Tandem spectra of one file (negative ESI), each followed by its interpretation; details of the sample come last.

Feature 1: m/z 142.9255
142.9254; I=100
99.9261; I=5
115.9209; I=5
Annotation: Ion formula probably C3BrN2-. tR 15.9 min. Collision energy 40.

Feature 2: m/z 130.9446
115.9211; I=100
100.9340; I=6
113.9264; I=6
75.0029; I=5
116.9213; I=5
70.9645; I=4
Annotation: Reads as inorganic or metal-containing ion. tR 15.9 min. Collision energy 40.

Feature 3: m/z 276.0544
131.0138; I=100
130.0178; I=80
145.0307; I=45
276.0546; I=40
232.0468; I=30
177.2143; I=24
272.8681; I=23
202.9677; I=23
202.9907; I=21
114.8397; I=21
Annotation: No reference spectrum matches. Ranked ion formulas (unconfirmed): C13H11ClN3O2- (score 0.15, explains 55%). tR 15.8 min. Collision energy 40.

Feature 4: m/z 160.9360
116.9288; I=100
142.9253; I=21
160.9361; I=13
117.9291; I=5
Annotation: Reads as inorganic or metal-containing ion. tR 15.8 min. Collision energy 40.

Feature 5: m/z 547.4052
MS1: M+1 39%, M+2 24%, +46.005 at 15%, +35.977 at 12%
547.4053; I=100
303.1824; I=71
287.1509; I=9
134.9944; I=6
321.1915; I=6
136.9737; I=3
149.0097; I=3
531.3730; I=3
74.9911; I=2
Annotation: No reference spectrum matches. Ranked ion formulas (unconfirmed): C30H59O6S- (score 0.44, explains 59%). tR 15.8 min. Collision energy 40.

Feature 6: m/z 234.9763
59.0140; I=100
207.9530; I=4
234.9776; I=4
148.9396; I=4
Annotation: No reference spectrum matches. Ranked ion formulas (unconfirmed): C6H4ClN2O6- (score 0.12, explains 77%). tR 15.8 min. Collision energy 40.

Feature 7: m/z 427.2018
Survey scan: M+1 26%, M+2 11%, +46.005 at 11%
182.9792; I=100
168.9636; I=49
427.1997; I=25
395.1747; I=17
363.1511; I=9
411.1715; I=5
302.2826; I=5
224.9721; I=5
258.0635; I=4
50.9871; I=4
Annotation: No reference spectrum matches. Ranked ion formulas (unconfirmed): C18H35O9S- (score 0.27, explains 66%). Mass differences fit CH4O to 395.1747. tR 15.8 min. Collision energy 40.

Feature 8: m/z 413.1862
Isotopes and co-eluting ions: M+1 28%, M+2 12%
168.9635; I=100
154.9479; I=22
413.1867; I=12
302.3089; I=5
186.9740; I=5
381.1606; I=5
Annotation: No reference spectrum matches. Ranked ion formulas (unconfirmed): C17H33O9S- (score 0.11, explains 38%). tR 15.8 min. Collision energy 40.

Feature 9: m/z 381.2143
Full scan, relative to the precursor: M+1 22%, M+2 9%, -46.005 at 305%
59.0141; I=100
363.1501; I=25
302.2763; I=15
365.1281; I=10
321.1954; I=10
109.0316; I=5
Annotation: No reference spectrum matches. Ranked ion formulas (unconfirmed): C17H33O9- (score 0.15, explains 36%). tR 15.9 min. Collision energy 40.

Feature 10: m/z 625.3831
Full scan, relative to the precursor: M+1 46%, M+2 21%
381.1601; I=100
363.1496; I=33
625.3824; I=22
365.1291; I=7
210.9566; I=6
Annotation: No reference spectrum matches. Ranked ion formulas (unconfirmed): C31H61O8S2- (score 0.13, explains 90%). tR 15.9 min. Collision energy 40.

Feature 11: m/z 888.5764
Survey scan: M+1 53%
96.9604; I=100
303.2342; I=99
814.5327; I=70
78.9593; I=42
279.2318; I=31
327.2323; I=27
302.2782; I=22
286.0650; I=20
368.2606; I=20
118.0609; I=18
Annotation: The ion is C50H83NO10P-. This scan alone may not settle the call. tR 15.9 min. Collision energy 40.

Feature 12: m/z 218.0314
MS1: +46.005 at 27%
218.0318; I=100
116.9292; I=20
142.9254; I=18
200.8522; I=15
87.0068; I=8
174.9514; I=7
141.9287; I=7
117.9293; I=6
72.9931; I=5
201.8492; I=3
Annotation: Reads as inorganic or metal-containing ion. tR 15.8 min. Collision energy 40.

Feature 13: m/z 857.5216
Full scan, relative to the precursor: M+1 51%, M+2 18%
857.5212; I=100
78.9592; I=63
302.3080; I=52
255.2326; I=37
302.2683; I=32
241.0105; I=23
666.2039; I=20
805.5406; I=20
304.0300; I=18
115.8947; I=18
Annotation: Ion formula probably C45H78O13P-. tR 15.8 min. Collision energy 40.

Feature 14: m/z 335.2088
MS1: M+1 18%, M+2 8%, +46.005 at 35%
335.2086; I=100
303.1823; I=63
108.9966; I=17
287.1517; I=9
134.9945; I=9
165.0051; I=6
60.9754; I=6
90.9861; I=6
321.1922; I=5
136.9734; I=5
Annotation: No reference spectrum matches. Ranked ion formulas (unconfirmed): C16H31O7- (score 0.84, explains 50%). The first would be C16H32O7 as [M-H]-. Under C16H31O7-: peaks explained: 321.1922 C15H29O7-, 303.1823 C15H27O6-, 287.1517 C14H23O6-, 165.0051 C4H5O7-, 136.9734 C2HO7-, 134.9945 C3H3O6-. Mass differences fit CH4O to 303.1823. tR 15.9 min. Collision energy 40.

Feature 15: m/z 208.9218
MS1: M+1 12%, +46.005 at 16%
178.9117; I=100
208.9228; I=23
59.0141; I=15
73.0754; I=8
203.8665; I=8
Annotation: Reads as inorganic or metal-containing ion. This scan alone may not settle the call. tR 15.9 min. Collision energy 40.

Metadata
Sample origin: Mus musculus
Instrument: Thermo Q Exactive HF hybrid Orbitrap
Material: anterior cingulate cortex
Genotype: FMR1 knockout
This injection: treatment: KO; chromatography: Reversed phase; Thermo Hypersil GOLD aQ (100 x 2.1mm,1.9um)
Data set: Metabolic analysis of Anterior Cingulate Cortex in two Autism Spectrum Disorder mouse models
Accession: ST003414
